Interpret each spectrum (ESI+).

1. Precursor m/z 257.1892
81.0697   732 C6H9+
95.0853   834 C7H11+
105.9746   761
121.1016   1033 C9H13+
131.0853   3027 C10H11+
135.0802   856 C9H11O+
140.0679   3574
143.0855   1086 C11H11+
145.1015   3296 C11H13+
159.1165   992 C12H15+ (C6H10O lost)
169.0997   1240
173.1326   840 C13H17+ (C5H8O lost)
194.0695   854
211.1481   1707 C16H19+ (C2H6O lost)
239.1798   3145 C18H23+ (H2O lost)
250.0581   890
257.1888   10000 C18H25O+ (precursor)
Assignment: The ion is C18H25O+. (p = 0.98). Retention time: 235 s.
Chance of each structure: Nandrolone, CC12CCC3C4CCC(=O)C=C4CCC3C1CCC2O as [M+H-H2O]+, p=0.30; CC12CCC3C4C=CCC=C4C=CC3C1CCC2O as [M+H]+, p=0.09; CC12CCC3C(C=C4C=CCCC43C)C1CCC2=O as [M+H]+, p=0.07; CC12CCC3c4ccccc4CCC3C1CCC2O as [M+H]+, p=0.03; none of these, p=0.51

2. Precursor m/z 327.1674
93.0696   563 C7H9+
123.0894   466 C5H12N2Na+
125.0961   397 C8H13O+
132.0473   405
138.9487   357
149.0961   409 C10H13O+
184.0731   408 C10H11NNaO+
196.1205   385
202.0832   5693 C10H13NNaO2+
265.1805   442
273.1844   588
291.1944   884
295.0982   567
309.2198   450
327.1678   10000 C17H24N2NaO3+ (precursor)
Assignment: Ion formula probably C17H24N2NaO3+. (p = 0.65). Retention time: 237 s.

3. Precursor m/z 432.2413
69.0704   428 C5H9+
87.0438   514 C4H7O2+
102.0551   475 C4H8NO2+
118.0862   10000 C5H12NO2+
120.0652   1240 C4H10NO3+
128.0706   1531 C6H10NO2+
146.0813   4019 C6H12NO3+
158.0267   515 C6H8NO2S+
204.1060   598 C9H18NO2S+
228.1054   2383 C11H18NO2S+
246.1169   499
300.1261   412 C14H22NO4S+
414.2317   1185 C21H36NO5S+ (H2O lost)
432.2404   1790 C21H38NO6S+ (precursor)
Assignment: Ion formula probably C21H38NO6S+. This spectrum alone may not be enough to confirm it. (p = 0.56). Retention time: 239 s.

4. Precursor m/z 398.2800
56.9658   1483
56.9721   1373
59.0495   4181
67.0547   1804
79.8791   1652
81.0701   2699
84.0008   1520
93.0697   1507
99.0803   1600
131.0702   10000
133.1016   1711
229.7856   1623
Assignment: Fragments with one fitting formula: 133.1016 C10H13+, 131.0702 C6H11O3+, 99.0803 C6H11O+, 93.0697 C7H9+, 81.0701 C6H9+, 67.0547 C5H7+, 59.0495 C3H7O+. Retention time: 235 s.

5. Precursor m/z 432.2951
60.0448   648 C2H6NO+
87.0440   903 C4H7O2+
120.0655   606 C4H10NO3+
128.0705   3506 C6H10NO2+
146.0810   10000 C6H12NO3+
246.1697   2209 C12H24NO4+
Assignment: Ion formula probably C22H42NO7+. This scan alone may not settle the call. (p = 0.74). Retention time: 236 s.

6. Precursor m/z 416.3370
55.0546   190 C4H7+
60.0811   599 C3H10N+
67.0544   187 C5H7+
71.0857   278 C5H11+
81.0701   225 C6H9+
83.0854   203 C6H11+
86.0597   492 C4H8NO+
88.0755   129 C4H10NO+
93.0696   174 C7H9+
95.0855   209 C7H11+
97.1009   233 C7H13+
102.0913   3167 C5H12NO+
104.1066   234 C5H14NO+
107.0854   146 C8H11+
109.1013   179 C8H13+
125.0958   158 C8H13O+
130.0509   128
159.1181   145
388.2980   144
416.3365   10000 C23H46NO5+ (precursor)
Assignment: Ion formula probably C23H46NO5+. (p = 0.85). Retention time: 241 s.

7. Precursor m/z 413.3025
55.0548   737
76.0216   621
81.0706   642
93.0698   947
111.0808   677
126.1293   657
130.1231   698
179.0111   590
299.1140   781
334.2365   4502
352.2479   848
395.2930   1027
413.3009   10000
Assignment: Neutral losses: H2O to 395.2930. Fragments with one fitting formula: 130.1231 C7H16NO+, 111.0808 C7H11O+, 93.0698 C7H9+, 55.0548 C4H7+. Retention time: 237 s.

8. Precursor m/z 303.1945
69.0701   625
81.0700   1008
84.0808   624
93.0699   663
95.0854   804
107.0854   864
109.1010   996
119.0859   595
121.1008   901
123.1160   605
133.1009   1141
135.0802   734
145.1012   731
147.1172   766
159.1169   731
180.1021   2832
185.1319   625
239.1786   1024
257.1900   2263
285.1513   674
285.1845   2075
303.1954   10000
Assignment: Neutral losses: H2O to 285.1845, CH2O2 to 257.1900, CH2O2 + H2O to 239.1786. Fragments with one fitting formula: 159.1169 C12H15+, 147.1172 C11H15+, 145.1012 C11H13+, 135.0802 C9H11O+, 133.1009 C10H13+, 121.1008 C9H13+, 119.0859 C9H11+, 109.1010 C8H13+, 107.0854 C8H11+, 95.0854 C7H11+, 93.0699 C7H9+, 84.0808 C5H10N+, 81.0700 C6H9+, 69.0701 C5H9+. Retention time: 235 s.

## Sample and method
Species: Mus musculus
Acquired on: Q Exactive
Preparation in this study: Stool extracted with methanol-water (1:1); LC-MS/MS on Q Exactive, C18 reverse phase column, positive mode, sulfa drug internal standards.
Time: surgery
Extract: methanol-water (1:1)
Sleep: sleep deprivation
Material: stool
Latitude and longitude as deposited: 42.06 N, 87.67 W
Method: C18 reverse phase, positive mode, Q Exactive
Strain: C57BL/6N
Treatment: BBS (control)
Project: ONR Primary - Stool
Accession: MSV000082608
